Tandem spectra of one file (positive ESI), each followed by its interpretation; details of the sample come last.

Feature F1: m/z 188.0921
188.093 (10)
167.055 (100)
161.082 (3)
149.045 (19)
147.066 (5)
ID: Reads as siloxane background ion. (p = 0.95). Elutes at 6.6 min.

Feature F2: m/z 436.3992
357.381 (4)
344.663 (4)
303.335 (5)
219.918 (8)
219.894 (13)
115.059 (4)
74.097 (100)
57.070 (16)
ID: Low-mass fragments fit 74.097 C4H12N+, 57.070 C4H9+. Elutes at 5.7 min.

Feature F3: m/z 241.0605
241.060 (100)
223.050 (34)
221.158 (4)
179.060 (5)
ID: C13H9N2O3+; most likely C13H8N2O3 as [M+H]+. No structure assigned. (p = 0.89). Elutes at 6.0 min.
Chance of each structure for C13H8N2O3 [M+H]+: 6-hydroxyphenazine-1-carboxylic acid, O=C(O)c1cccc2nc3c(O)cccc3nc12: 13% | 1-Phenazinecarboxylic acid 5-oxide, O=C(O)c1cccc2c1nc1ccccc1[n+]2[O-]: 5% | 9-hydroxyphenazine-1-carboxylic acid, O=C(O)c1cccc2nc3cccc(O)c3nc12: 5% | not listed: 77%
Annotated peaks: 241.060: precursor | 223.050: C13H7N2O2+ (loss of H2O) | 179.060: C12H7N2+ (loss of CH2O3)

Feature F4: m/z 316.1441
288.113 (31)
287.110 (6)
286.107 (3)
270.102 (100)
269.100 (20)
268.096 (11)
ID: Neutral losses: C2H4 to 288.113, C2H6O to 270.102. Elutes at 4.6 min.

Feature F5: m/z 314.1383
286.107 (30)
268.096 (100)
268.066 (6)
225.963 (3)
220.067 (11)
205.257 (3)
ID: [M+H]+ of C18H19NO4, probably Coumarin 314, CCOC(=O)c1cc2cc3c4c(c2oc1=O)CCCN4CCC3. (p = 0.83). Elutes at 6.0 min.
Chance of each structure for C18H19NO4 [M+H]+: Coumarin 314, CCOC(=O)c1cc2cc3c4c(c2oc1=O)CCCN4CCC3: 83% | not listed: 17%
Annotated peaks: 286.107: C16H16NO4+ (loss of C2H4) | 268.096: C16H14NO3+ (loss of C2H6O)

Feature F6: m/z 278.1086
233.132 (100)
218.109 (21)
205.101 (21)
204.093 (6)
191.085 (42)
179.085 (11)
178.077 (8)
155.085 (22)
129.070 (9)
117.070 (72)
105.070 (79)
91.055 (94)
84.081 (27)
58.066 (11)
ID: Not annotated. Elutes at 3.2 min.

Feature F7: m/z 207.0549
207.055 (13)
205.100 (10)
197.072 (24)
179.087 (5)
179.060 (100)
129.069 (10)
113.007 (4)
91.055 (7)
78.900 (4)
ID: Tentative composition C13H7N2O+. This scan alone may not settle the call. (p = 0.90). Elutes at 3.2 min.
Chance of each structure: phenazine-1-carboxylic acid, O=C(O)c1cccc2nc3ccccc3nc12 as [M+H-H2O]+: 22% | 2-(3-formylinden-1-ylidene)propanedinitrile, N#CC(C#N)=C1C=C(C=O)c2ccccc21 as [M+H]+: 4% | not listed: 74%
Annotated peaks: 207.055: precursor | 179.060: C12H7N2+ (loss of CO)

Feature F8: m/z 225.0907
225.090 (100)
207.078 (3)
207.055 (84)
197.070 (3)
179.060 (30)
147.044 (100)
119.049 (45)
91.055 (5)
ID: Tentatively 4-Hydroxychalcone, O=C(C=Cc1ccc(O)cc1)c1ccccc1 or a related isomer (C15H12O2, [M+H]+). (p = 0.62). Elutes at 5.4 min.
Chance of each structure for C15H12O2 [M+H]+: 4-Hydroxychalcone, O=C(C=Cc1ccc(O)cc1)c1ccccc1: 10% | 3-methyl-3-phenyl-1-benzofuran-2-one, CC1(c2ccccc2)C(=O)Oc2ccccc21: 4% | 3-(3-hydroxyphenyl)-1-phenylprop-2-en-1-one, O=C(C=Cc1cccc(O)c1)c1ccccc1: 3% | not listed: 83%
Annotated peaks: 225.090: precursor | 147.044: C9H7O2+ (loss of C6H6) | 119.049: C8H7O+ (loss of C7H6O) | 91.055: C7H7+ (loss of C8H6O2)

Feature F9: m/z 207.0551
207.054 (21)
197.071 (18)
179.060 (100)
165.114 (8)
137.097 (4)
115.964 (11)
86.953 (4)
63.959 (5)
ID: [M+H-H2O]+ of C13H8N2O2; best candidate, uncertain: phenazine-1-carboxylic acid, O=C(O)c1cccc2nc3ccccc3nc12. Another ion of the same compound would help confirm this. (p = 0.53). Elutes at 4.2 min.
Annotated peaks: 207.054: precursor | 179.060: C12H7N2+ (loss of CO)

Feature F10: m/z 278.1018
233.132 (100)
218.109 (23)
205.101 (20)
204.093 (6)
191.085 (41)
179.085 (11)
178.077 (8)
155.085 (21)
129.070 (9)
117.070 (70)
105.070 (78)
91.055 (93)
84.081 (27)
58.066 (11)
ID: Low-mass fragments fit 129.070 C10H9+, 117.070 C9H9+, 105.070 C8H9+, 91.055 C7H7+, 84.081 C5H10N+. Commonly read as 91.055 (benzyl or tropylium), 84.081 (lysine or pipecolate immonium), though other structures fit. Elutes at 3.2 min.

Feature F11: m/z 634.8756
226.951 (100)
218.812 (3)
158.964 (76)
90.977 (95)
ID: Reads as inorganic or metal-containing ion. (p = 0.80). Elutes at 8.0 min.

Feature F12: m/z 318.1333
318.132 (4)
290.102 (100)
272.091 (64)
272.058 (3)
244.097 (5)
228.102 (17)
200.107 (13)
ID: C17H20NO5+; most likely C17H19NO5 as [M+H]+. No structure assigned. (p = 0.86). Elutes at 3.5 min.
Annotated peaks: 318.132: precursor | 290.102: C15H16NO5+ (loss of C2H4) | 272.091: C15H14NO4+ (loss of C2H6O) | 244.097: C14H14NO3+ (loss of C3H6O2) | 228.102: C14H14NO2+ (loss of C3H6O3) | 200.107: C13H14NO+ (loss of C4H6O4)

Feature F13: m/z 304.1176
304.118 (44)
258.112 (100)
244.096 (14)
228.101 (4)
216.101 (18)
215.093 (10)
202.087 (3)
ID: C16H18NO5+; most likely C16H17NO5 as [M+H]+. No structure assigned. (p = 0.89). Elutes at 3.3 min.
Annotated peaks: 304.118: precursor | 258.112: C15H16NO3+ (loss of CH2O2) | 216.101: C13H14NO2+ (loss of C3H4O3)

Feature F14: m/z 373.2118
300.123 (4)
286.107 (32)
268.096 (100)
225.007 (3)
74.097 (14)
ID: Low-mass fragments fit 74.097 C4H12N+. Candidate ion formulas, none certain: C21H29N2O4+ (score 0.35, explains 39%). Elutes at 4.2 min.

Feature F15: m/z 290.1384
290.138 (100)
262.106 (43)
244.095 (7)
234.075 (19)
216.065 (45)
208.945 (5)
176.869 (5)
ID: Tentative composition C16H20NO4+. Another ion of the same compound would help confirm this. Elutes at 4.1 min.

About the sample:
Acquired on: Q Exactive HF
Preparation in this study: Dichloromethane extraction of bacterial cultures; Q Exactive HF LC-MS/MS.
Run type: pooled QC
Study: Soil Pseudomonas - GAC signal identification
